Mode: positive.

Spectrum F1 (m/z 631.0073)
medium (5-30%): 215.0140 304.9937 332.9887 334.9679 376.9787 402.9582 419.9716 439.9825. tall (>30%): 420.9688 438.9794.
Likely inorganic or metal-containing ion. Confidence 0.80. Collision energy 20.

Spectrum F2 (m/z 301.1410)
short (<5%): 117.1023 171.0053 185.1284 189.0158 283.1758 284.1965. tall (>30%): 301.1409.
Tentatively MEHP, CCCCC(CC)COC(=O)c1ccccc1C(=O)O (C16H22O4, [M+Na]+). Likely class: Benzene and substituted derivatives. Confidence 0.56. Collision energy 10.
Structure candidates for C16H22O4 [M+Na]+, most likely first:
  MEHP, CCCCC(CC)COC(=O)c1ccccc1C(=O)O (56%)
  Octyl hydrogen phthalate, CCCCCCCCOC(=O)c1ccccc1C(=O)O (22%)
  Dibutyl phthalate, CCCCOC(=O)c1ccccc1C(=O)OCCCC (8%)
  Isooctyl hydrogen phthalate, CC(C)CCCCCOC(=O)c1ccccc1C(=O)O (3%)
  none of these (11%)
Fragment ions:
  m/z 189.0158 C8H6NaO4+
  m/z 301.1409 C16H22NaO4+ precursor

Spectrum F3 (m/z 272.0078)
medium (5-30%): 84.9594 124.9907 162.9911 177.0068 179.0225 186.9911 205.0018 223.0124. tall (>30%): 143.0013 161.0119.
Reads as calcium adduct ion (CaC8H10NO7+). Confidence 0.86. Collision energy 25.

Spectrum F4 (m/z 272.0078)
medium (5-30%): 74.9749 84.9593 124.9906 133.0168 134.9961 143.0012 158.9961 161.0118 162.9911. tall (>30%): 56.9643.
Reads as calcium adduct ion (CaC8H10NO7+). Confidence 0.69. Collision energy 50.

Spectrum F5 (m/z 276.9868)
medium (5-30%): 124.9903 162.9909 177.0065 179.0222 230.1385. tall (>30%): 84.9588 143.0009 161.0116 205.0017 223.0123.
Reads as calcium adduct ion (CaC7H9O9+). Confidence 0.80. Collision energy 25.

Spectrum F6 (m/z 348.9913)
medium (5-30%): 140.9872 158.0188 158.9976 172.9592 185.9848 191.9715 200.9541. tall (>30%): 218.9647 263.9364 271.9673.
Likely inorganic or metal-containing ion. Confidence 0.80. Collision energy 30.

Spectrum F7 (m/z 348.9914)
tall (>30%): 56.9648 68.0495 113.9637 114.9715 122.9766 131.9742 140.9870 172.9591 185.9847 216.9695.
Likely inorganic or metal-containing ion. Confidence 0.65. Collision energy 50.

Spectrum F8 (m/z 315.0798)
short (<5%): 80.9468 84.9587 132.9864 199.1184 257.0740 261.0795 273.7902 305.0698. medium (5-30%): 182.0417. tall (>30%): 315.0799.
Tentatively EDTA, O=C(O)CN(CCN(CC(=O)O)CC(=O)O)CC(=O)O (C10H16N2O8, [M+Na]+). Collision energy 25.

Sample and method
Organism listed for the study: Homo sapiens
Dataset: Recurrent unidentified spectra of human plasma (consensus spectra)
